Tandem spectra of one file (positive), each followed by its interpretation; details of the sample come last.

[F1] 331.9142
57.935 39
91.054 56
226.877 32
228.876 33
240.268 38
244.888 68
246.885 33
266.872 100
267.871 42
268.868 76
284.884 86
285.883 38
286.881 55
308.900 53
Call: Reads as inorganic or metal-containing ion. Elutes at 6.0 min.

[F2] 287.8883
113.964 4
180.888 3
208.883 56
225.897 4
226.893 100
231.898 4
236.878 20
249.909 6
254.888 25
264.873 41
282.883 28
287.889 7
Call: Reads as inorganic or metal-containing ion. Elutes at 6.0 min.

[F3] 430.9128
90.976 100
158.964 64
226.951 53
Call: Likely salt cluster ion: C6H6O12Na7+. Elutes at 5.8 min.

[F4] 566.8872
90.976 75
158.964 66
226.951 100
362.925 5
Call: Reads as inorganic or metal-containing ion. Elutes at 5.8 min.

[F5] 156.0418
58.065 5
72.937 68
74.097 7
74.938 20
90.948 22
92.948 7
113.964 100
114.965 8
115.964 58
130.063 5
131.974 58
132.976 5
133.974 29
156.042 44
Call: Fragments with one fitting formula: 58.065 C3H8N+. Elutes at 5.9 min.

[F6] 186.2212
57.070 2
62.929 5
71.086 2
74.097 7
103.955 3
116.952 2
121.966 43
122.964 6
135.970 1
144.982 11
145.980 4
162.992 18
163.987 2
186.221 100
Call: Ion formula probably C12H28N+. Elutes at 5.9 min.

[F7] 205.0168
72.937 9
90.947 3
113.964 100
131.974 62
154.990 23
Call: Reads as inorganic or metal-containing ion. Elutes at 5.9 min.

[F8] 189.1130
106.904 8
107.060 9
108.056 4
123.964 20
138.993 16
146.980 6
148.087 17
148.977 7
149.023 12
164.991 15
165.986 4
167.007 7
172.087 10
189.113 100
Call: Ion formula probably C10H13N4+. The call may need more than this one scan. Elutes at 5.9 min.

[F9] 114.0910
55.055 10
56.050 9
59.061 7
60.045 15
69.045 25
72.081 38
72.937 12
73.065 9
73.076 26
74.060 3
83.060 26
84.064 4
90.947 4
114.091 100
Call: C6H12NO+; most likely C6H11NO as [M+H]+. No structure assigned. Elutes at 5.8 min.

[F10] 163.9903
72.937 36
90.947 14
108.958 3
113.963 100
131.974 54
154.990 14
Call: Reads as inorganic or metal-containing ion. Elutes at 5.9 min.

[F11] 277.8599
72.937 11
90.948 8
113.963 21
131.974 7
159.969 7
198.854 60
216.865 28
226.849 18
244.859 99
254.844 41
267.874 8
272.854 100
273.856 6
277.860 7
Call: Reads as inorganic or metal-containing ion. Elutes at 6.0 min.

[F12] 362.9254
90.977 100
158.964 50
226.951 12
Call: Likely salt cluster ion: C5H5O10Na6+. Elutes at 5.8 min.

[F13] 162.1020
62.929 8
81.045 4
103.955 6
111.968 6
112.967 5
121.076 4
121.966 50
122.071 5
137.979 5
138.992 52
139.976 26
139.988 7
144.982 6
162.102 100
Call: Ion formula probably C9H12N3+. The call may need more than this one scan. Elutes at 5.8 min.

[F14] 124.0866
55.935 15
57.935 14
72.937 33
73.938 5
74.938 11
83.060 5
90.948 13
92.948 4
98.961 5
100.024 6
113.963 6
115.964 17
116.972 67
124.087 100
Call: Reads as inorganic or metal-containing ion. Elutes at 6.0 min.

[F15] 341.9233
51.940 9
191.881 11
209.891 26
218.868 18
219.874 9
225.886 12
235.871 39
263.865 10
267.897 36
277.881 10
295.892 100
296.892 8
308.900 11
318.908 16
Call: Reads as inorganic or metal-containing ion. Elutes at 5.9 min.

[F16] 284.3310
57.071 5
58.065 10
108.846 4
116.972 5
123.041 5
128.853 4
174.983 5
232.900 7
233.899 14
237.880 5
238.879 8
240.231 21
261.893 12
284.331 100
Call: Ion formula probably C19H42N+. The call may need more than this one scan. Elutes at 5.9 min.

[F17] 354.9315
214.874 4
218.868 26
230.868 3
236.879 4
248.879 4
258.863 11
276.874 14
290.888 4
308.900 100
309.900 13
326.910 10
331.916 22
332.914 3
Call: Reads as inorganic or metal-containing ion. Elutes at 5.9 min.

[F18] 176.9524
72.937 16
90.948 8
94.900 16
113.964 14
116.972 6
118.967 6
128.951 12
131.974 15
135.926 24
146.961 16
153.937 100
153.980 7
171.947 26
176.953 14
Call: Reads as inorganic or metal-containing ion. Elutes at 6.0 min.

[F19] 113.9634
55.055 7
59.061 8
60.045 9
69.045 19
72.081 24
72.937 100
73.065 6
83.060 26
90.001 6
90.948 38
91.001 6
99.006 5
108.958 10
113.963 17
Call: Not annotated. Elutes at 5.9 min.

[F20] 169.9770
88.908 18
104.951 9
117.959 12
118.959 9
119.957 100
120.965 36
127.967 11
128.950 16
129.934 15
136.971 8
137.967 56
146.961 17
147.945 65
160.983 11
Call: Reads as inorganic or metal-containing ion. Elutes at 5.9 min.

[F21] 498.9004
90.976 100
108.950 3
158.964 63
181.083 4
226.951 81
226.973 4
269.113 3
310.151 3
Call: Likely salt cluster ion: C7H3O10F6Na6+. Elutes at 5.9 min.

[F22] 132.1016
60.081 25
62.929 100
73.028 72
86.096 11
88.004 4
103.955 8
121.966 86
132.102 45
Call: C6H14NO2+; most likely C6H14NO2 as [M]+. No structure assigned. Much of the strong signal is not assigned to this ion. Elutes at 5.8 min.

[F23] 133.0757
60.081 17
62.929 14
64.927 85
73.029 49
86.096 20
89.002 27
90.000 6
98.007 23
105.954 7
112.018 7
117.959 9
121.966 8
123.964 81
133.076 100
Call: Unassigned. Elutes at 5.9 min.

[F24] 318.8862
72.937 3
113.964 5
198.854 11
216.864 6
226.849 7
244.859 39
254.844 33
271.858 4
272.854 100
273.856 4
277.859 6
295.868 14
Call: Reads as inorganic or metal-containing ion. Elutes at 5.9 min.

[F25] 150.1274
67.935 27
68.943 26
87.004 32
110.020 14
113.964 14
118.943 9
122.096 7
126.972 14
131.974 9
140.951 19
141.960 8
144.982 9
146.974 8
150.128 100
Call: Ion formula probably C10H16N+. Much of the strong signal is not assigned to this ion. Elutes at 5.9 min.

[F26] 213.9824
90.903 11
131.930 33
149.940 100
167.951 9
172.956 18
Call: Reads as inorganic or metal-containing ion. Elutes at 6.0 min.

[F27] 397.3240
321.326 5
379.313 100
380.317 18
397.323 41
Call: Tentative formulas, best first: C23H45N2OS+, score 0.33. Mass differences fit H2O to 379.313. Elutes at 5.9 min.

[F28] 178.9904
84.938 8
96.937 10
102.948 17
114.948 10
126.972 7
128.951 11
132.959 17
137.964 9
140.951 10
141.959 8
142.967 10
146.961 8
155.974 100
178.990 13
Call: Reads as inorganic or metal-containing ion. Elutes at 5.9 min.

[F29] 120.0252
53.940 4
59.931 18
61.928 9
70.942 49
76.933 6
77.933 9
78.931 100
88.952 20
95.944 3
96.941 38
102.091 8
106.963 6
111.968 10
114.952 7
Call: Reads as inorganic or metal-containing ion. Elutes at 6.0 min.

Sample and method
MS platform: Q Exactive
This injection: method: positive mode, C18 column, Q Exactive; run type: blank
Title: HIV-Associated Neurocognitive Disorder Column Test
